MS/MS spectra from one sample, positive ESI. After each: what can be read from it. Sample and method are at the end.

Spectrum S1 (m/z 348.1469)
- strong (50-100%): 130.0498 [C5H8NO3+]
- medium (15-50%): 149.1324 [C11H17+] 329.2108 84.0444 [C4H6NO+] 122.0268 [C3H8NO2S+] 311.1994 330.2138
- weak (0-15%): 243.1747 93.0698 [C7H9+] 164.0376 [C5H10NO3S+] 225.1636 95.0855 [C7H11+] 147.1167 [C11H15+] 81.0699 [C6H9+] 162.0218 [C5H8NO3S+] 107.0853 [C8H11+] 242.1210 [C12H20NO2S+] 125.0960 [C8H13O+]
Ion formula probably C15H26NO6S+. Another ion of the same compound would help confirm this. Observed at 3.8 min.

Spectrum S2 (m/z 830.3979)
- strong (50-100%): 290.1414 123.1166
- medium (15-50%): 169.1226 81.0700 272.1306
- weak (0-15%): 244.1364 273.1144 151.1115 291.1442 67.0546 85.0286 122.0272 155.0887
Fragments with one fitting formula: 169.1226 C10H17O2+, 123.1166 C9H15+, 81.0700 C6H9+, 67.0546 C5H7+. Observed at 3.9 min.

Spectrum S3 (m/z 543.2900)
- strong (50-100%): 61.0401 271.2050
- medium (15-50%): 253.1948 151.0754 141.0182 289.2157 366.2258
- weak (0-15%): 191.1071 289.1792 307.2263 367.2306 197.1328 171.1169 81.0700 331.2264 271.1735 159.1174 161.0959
Ranked ion formulas (unconfirmed): C26H43N2O10+ 0.52. Under C26H43N2O10+: peaks explained: 366.2258 C20H32NO5+, 331.2264 C21H31O3+, 307.2263 C19H31O3+, 289.2157 C19H29O2+, 289.1792 C18H25O3+, 271.2050 C19H27O+, 253.1948 C19H25+, 197.1328 C15H17+, 191.1071 C12H15O2+, 171.1169 C13H15+, 151.0754 C9H11O2+, 141.0182 C6H5O4+, 81.0700 C6H9+. Observed at 3.9 min.

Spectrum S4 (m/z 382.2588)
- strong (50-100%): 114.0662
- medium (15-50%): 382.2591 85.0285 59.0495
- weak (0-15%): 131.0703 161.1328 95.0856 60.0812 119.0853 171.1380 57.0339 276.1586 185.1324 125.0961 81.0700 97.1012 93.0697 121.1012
Ion formula C21H36NO5+; adduct and structure open. A better scan would help confirm this. Observed at 4.0 min.

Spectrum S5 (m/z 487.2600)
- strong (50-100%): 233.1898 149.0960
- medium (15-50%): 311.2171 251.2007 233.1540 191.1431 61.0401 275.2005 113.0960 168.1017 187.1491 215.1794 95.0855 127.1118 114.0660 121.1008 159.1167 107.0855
Fragments with one fitting formula: 159.1167 C12H15+, 149.0960 C10H13O+, 127.1118 C8H15O+, 121.1008 C9H13+, 114.0660 C4H8N3O+, 113.0960 C7H13O+, 107.0855 C8H11+, 95.0855 C7H11+. Observed at 4.0 min.

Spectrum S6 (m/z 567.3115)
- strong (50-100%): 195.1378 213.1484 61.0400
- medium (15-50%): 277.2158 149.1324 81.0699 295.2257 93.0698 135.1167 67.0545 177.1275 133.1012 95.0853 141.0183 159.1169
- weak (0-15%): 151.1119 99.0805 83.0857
Ranked ion formulas (unconfirmed): C25H47N2O12+ 0.61. Under C25H47N2O12+: peaks explained: 295.2257 C18H31O3+, 277.2158 C18H29O2+, 213.1484 C12H21O3+, 195.1378 C12H19O2+, 177.1275 C12H17O+, 159.1169 C12H15+, 151.1119 C10H15O+, 149.1324 C11H17+, 141.0183 C6H5O4+, 135.1167 C10H15+, 133.1012 C10H13+, 99.0805 C6H11O+, 95.0853 C7H11+, 93.0698 C7H9+, 83.0857 C6H11+, 81.0699 C6H9+, 67.0545 C5H7+. Observed at 4.0 min.

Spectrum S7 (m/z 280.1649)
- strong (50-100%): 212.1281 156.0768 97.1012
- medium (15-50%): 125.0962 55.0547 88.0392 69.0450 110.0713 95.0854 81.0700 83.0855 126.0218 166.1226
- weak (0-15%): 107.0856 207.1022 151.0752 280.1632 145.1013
Ranked ion formulas (unconfirmed): C14H22N3O3+ 0.68. If right, neutral C14H21N3O3, [M+H]+. Under C14H22N3O3+: fragments: 212.1281 C11H18NO3+, 207.1022 C12H15O3+, 166.1226 C10H16NO+, 156.0768 C6H10N3O2+, 151.0752 C9H11O2+, 145.1013 C11H13+, 125.0962 C8H13O+, 110.0713 C5H8N3+, 107.0856 C8H11+, 97.1012 C7H13+, 95.0854 C7H11+, 88.0392 C3H6NO2+, 83.0855 C6H11+, 81.0700 C6H9+, 69.0450 C3H5N2+, 55.0547 C4H7+. Observed at 4.1 min.

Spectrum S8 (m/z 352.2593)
- strong (50-100%): 182.1175 [C10H16NO2+]
- medium (15-50%): 307.2006 [C17H27N2O3+] 247.1804 [C15H23N2O+] 122.0964 [C8H12N+] 197.0802 [C8H11N3O3+•]
- weak (0-15%): 81.0699 [C6H9+] 164.1071 [C10H14NO+] 123.1168 [C9H15+] 272.1272 95.0854 [C7H11+] 189.0545 [C11H9O3+] 177.0915 [C11H13O2+] 183.1203 107.0854 119.0853 131.0853 114.0660 93.0700
Ion formula probably C19H34N3O3+. Observed at 4.1 min.

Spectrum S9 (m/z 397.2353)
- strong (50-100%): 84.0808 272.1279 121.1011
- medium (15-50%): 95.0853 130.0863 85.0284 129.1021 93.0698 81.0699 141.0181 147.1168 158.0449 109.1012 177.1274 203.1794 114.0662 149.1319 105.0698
Fragments with one fitting formula: 149.1319 C11H17+, 147.1168 C11H15+, 130.0863 C6H12NO2+, 129.1021 C6H13N2O+, 121.1011 C9H13+, 114.0662 C4H8N3O+, 109.1012 C8H13+, 105.0698 C8H9+, 95.0853 C7H11+, 93.0698 C7H9+, 85.0284 C4H5O2+, 84.0808 C5H10N+, 81.0699 C6H9+. Observed at 4.2 min.

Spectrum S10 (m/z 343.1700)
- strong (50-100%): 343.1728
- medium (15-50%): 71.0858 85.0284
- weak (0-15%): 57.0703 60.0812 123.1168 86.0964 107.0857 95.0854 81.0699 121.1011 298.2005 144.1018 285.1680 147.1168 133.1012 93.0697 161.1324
Fragments with one fitting formula: 161.1324 C12H17+, 147.1168 C11H15+, 144.1018 C7H14NO2+, 133.1012 C10H13+, 123.1168 C9H15+, 121.1011 C9H13+, 107.0857 C8H11+, 95.0854 C7H11+, 93.0697 C7H9+, 86.0964 C5H12N+, 85.0284 C4H5O2+, 81.0699 C6H9+, 71.0858 C5H11+, 60.0812 C3H10N+, 57.0703 C4H9+. Ranked ion formulas (unconfirmed): C12H27N2O9+ 0.25. Observed at 4.2 min.

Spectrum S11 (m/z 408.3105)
- strong (50-100%): 179.1430 [C12H19O+] 161.1325 [C12H17+] 141.0180 [C6H5O4+] 81.0701 [C6H9+] 137.1326 [C10H17+] 197.1529 [C12H21O2+] 95.0853 [C7H11+] 109.1010 [C8H13+]
- medium (15-50%): 337.2519 [C24H33O+] 114.0659 354.2803 [C24H36NO+] 83.0858 [C6H11+] 135.1169 [C10H15+] 123.1170 [C9H15+] 97.1010 [C7H13+] 69.0702 [C5H9+] 93.0700 [C7H9+] 121.1011 [C9H13+]
C24H42NO4+; most likely C24H41NO4 as [M+H]+. No structure assigned. Class: Steroids and steroid derivatives. Observed at 4.2 min.
Chance of each structure: CC(CCC(N)=O)C1CCC2C3C(O)CC4CC(O)CCC4(C)C3CC(O)C12C as [M+H]+ (25%); Apocholic acid, CC(CCC(=O)O)C1CCC2=C3CCC4CC(O)CCC4(C)C3CC(O)C21C as [M+NH4]+ (5%); 3a,7k-chenodeoxy-cholic-acid, CC(CCC(=O)O)C1CCC2C3C(=O)CC4CC(O)CCC4(C)C3CCC12C as [M+NH4]+ (4%); something else (66%)

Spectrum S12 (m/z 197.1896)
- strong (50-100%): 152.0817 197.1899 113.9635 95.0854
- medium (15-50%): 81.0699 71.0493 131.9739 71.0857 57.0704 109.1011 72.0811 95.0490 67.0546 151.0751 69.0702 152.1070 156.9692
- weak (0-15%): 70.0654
Fragments with one fitting formula: 109.1011 C8H13+, 95.0854 C7H11+, 81.0699 C6H9+, 71.0857 C5H11+, 71.0493 C4H7O+, 69.0702 C5H9+, 67.0546 C5H7+, 57.0704 C4H9+. Observed at 4.2 min.

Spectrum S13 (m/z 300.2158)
- strong (50-100%): 130.0499 [C5H8NO3+]
- medium (15-50%): 86.0965 [C5H12N+] 132.1018 [C6H14NO2+] 84.0444 [C4H6NO+] 129.0658
- weak (0-15%): 147.0763 85.0285 [C4H5O2+] 69.0702 [C5H9+] 123.1166 [C9H15+] 254.2112 [C15H28NO2+] 83.0605 131.0535 170.1540 [C10H20NO+] 83.0856 [C6H11+] 153.1274 [C10H17O+] 81.0700 [C6H9+] 101.0708 300.2161 [C16H30NO4+ precursor]
C16H30NO4+; most likely C16H29NO4 as [M+H]+. No structure assigned. A better scan would help confirm this. Observed at 4.4 min.

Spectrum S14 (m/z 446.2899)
- strong (50-100%): 81.0700 [C6H9+] 95.0855 [C7H11+] 83.0856 [C6H11+] 251.2003 [C16H27O2+] 121.1011 [C9H13+] 109.1011 [C8H13+] 93.0699 [C7H9+] 67.0545 [C5H7+] 135.1167 [C10H15+]
- medium (15-50%): 69.0702 [C5H9+] 107.0854 [C8H11+] 123.1167 [C9H15+] 111.0805 [C7H11O+] 205.1951 [C15H25+] 233.1899 [C16H25O+] 55.0547 [C4H7+] 175.0969 [C8H15O4+] 133.1009 [C10H13+]
Ion formula C26H40NO5+; adduct and structure open. A better scan would help confirm this. Observed at 4.4 min.

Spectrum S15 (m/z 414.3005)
- strong (50-100%): 114.0661 414.2990 [C26H40NO3+ precursor] 76.0396 [C2H6NO2+] 339.2680 [C24H35O+]
- medium (15-50%): 321.2579 [C24H33+] 161.1328 [C12H17+] 119.0855 [C9H11+] 201.1638 [C15H21+] 95.0855 [C7H11+] 135.1168 [C10H15+] 107.0853 [C8H11+] 81.0700 [C6H9+] 121.1012 [C9H13+] 158.0810 [C7H12NO3+] 147.1165 [C11H15+] 133.1010 [C10H13+] 93.0697 [C7H9+] 203.1426 [C14H19O+]
Ion formula C26H40NO3+; adduct and structure open. Class: Steroids and steroid derivatives. Observed at 4.5 min.

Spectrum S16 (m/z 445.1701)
- strong (50-100%): 209.1169 [C12H17O3+]
- medium (15-50%): 209.1330 [C16H17+] 251.1273 [C14H19O4+] 333.2202 210.1360
- weak (0-15%): 426.2631 367.1380 [C18H23O8+] 76.0395 409.1501 [C20H25O9+] 334.2242 141.0181 [C6H5O4+] 269.1373 [C14H21O5+] 351.2324 427.2691 155.0854 [C12H11+] 173.0958 [C12H13O+] 227.1424 [C16H19O+] 352.2351
Ion formula probably C20H29O11+. Another ion of the same compound would help confirm this. Observed at 4.5 min.

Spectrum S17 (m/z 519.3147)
- strong (50-100%): 519.3132 [C24H48NaO10+ precursor] 447.2925 [C21H44NaO8+] 343.1884
- medium (15-50%): 114.0662 85.0284 [C4H5O2+]
- weak (0-15%): 61.0400 135.1169 [C10H15+] 109.1012 [C8H13+] 121.1012 [C9H13+] 448.2936 165.0911 [C10H13O2+] 95.0856 [C7H11+] 103.0390 [C4H7O3+] 119.0853 [C9H11+] 343.1562 447.3446 123.1166 [C9H15+] 83.0855
C24H48NaO10+; most likely C24H48O10 as [M+Na]+. No structure assigned. Another ion of the same compound would help confirm this. Observed at 4.6 min.

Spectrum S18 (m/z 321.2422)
- strong (50-100%): 165.0910 [C10H13O2+] 107.0854 [C8H11+] 81.0701 [C6H9+] 109.1012 [C8H13+] 95.0855 [C7H11+] 83.0855 [C6H11+] 137.0962 [C9H13O+]
- medium (15-50%): 69.0702 [C5H9+] 163.1482 [C12H19+] 181.1585 [C12H21O+] 125.0597 [C7H9O2+] 135.0806 [C9H11O+] 121.1011 [C9H13+] 153.0910 [C9H13O2+] 93.0699 [C7H9+] 123.1166 [C9H15+] 321.2403 [C20H33O3+ precursor] 149.1326 [C11H17+]
C20H33O3+; most likely C20H32O3 as [M+H]+. No structure assigned. Observed at 4.6 min.
Chance of each structure for C20H32O3 [M+H]+: CC1=CC(=O)CC2C1(C)CCC(C)C2(C)CCC(C)CC(=O)O (8%); CC(C=O)=CC1(C(=O)OC2CC(C)CCC2C(C)C)CC1(C)C (4%); CCC(C)CC(C)CC(C)C=C(C)c1oc(=O)c(C)c(O)c1C (4%); something else (84%)

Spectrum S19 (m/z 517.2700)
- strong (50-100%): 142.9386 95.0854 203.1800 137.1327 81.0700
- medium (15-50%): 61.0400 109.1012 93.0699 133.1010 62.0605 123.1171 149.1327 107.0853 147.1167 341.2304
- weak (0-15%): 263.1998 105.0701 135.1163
Fragments with one fitting formula: 149.1327 C11H17+, 147.1167 C11H15+, 137.1327 C10H17+, 135.1163 C10H15+, 133.1010 C10H13+, 123.1171 C9H15+, 109.1012 C8H13+, 107.0853 C8H11+, 105.0701 C8H9+, 95.0854 C7H11+, 93.0699 C7H9+, 81.0700 C6H9+, 62.0605 C2H8NO+. Observed at 4.7 min.

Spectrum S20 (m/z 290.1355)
- strong (50-100%): 290.1361 [C14H21NNaO4+ precursor]
- medium (15-50%): 95.0855 [C7H11+]
- weak (0-15%): 81.0700 [C6H9+] 143.0942 123.1168 [C9H15+] 271.1693 229.1428 69.0702 [C5H9+] 204.0739 114.0661 119.0859 [C9H11+] 109.1009 [C8H13+] 147.1173 [C11H15+] 107.0855 [C8H11+] 272.1733 102.0912 [C5H12NO+] 100.0601 142.1587
Ion formula probably C14H21NNaO4+. Observed at 4.8 min.

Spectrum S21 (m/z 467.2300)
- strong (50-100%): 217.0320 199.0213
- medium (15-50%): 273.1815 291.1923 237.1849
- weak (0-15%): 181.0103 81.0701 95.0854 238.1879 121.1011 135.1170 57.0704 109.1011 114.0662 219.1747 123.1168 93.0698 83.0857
Fragments with one fitting formula: 135.1170 C10H15+, 121.1011 C9H13+, 95.0854 C7H11+, 81.0701 C6H9+, 57.0704 C4H9+. Observed at 4.8 min.

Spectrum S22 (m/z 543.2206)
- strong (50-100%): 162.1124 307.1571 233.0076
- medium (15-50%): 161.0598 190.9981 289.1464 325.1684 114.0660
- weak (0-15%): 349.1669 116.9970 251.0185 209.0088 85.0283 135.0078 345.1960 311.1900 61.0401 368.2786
Ion formula probably C27H36NaO10+. Another ion of the same compound would help confirm this. Observed at 4.8 min.

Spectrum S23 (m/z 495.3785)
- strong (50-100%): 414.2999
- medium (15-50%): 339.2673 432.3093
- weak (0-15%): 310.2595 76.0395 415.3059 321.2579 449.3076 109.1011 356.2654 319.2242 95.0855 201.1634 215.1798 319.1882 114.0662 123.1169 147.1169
Fragments with one fitting formula: 109.1011 C8H13+, 95.0855 C7H11+, 76.0395 C2H6NO2+. Ranked ion formulas (unconfirmed): C28H51N2O5+ 0.34. Observed at 4.8 min.

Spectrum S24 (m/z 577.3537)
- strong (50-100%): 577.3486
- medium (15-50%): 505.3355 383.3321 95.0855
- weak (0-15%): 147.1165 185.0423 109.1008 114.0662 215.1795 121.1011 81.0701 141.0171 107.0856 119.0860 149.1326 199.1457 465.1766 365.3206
Fragments with one fitting formula: 149.1326 C11H17+, 147.1165 C11H15+, 121.1011 C9H13+, 119.0860 C9H11+, 114.0662 C4H8N3O+, 109.1008 C8H13+, 107.0856 C8H11+, 95.0855 C7H11+, 81.0701 C6H9+. Observed at 4.9 min.

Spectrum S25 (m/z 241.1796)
- strong (50-100%): 223.1690 [C14H23O2+] 114.0661 149.1322 [C11H17+] 177.0289 71.0857 [C5H11+] 99.0806 [C6H11O+] 135.0074 224.1036 116.9967 205.1585 [C14H21O+]
- medium (15-50%): 107.0854 [C8H11+] 95.0854 [C7H11+] 98.9866 159.0188 176.9801 93.0699 [C7H9+] 187.1479 [C14H19+] 81.0335 [C5H5O+]
C14H25O3+; most likely C14H24O3 as [M+H]+. No structure assigned. Observed at 5.1 min.

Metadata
Sample origin: Homo sapiens
Instrument: Q Exactive
Preparation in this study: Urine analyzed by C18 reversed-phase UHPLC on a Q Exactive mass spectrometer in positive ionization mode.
This injection: clinical group: healthy; method: C18 RP-UHPLC positive mode, Q Exactive; material: urine
Dataset: SEED Grants - - Urine
